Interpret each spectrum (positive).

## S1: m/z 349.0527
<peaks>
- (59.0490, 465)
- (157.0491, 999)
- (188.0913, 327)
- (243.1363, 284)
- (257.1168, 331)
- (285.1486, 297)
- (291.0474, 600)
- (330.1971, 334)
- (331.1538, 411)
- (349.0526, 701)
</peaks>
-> Composition C14H14NaO9+; not identified further. Another ion of the same compound would help confirm this. tR 8.2 min.

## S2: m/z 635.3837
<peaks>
- (87.0435, 180) C4H7O2+
- (89.0593, 999) C4H9O2+
- (131.0697, 49) C6H11O3+
- (133.0857, 484) C6H13O3+
</peaks>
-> [M+H]+ of C28H58O15; best candidate, uncertain: HO-PEG14-OH, OCCOCCOCCOCCOCCOCCOCCOCCOCCOCCOCCOCCOCCOCCO. Class: Organooxygen compounds. Confidence 0.59. tR 7.6 min.
Structure candidates for C28H58O15 [M+H]+, most likely first: HO-PEG14-OH, OCCOCCOCCOCCOCCOCCOCCOCCOCCOCCOCCOCCOCCOCCO 0.59 | something else 0.41

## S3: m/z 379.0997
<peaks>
- (235.1101, 21)
- (281.1013, 53) C14H17O6+ loss of C2H3NaO3
- (281.8624, 21)
- (315.1608, 31)
- (321.0942, 474) C14H18NaO7+ loss of C2H2O2
- (361.1264, 36)
- (361.1672, 34)
- (379.0993, 999) precursor
</peaks>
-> Tentative composition C16H20NaO9+. This scan alone may not settle the call. Confidence 0.81. tR 8.2 min.

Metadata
Source given for the study: environmental samples
Acquired on: Q Exactive
Preparation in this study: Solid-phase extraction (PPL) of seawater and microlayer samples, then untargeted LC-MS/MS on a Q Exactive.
Sample metadata: setting: seaspray mesocosm; material: sea surface microlayer; extract: solid-phase extraction (PPL)
Data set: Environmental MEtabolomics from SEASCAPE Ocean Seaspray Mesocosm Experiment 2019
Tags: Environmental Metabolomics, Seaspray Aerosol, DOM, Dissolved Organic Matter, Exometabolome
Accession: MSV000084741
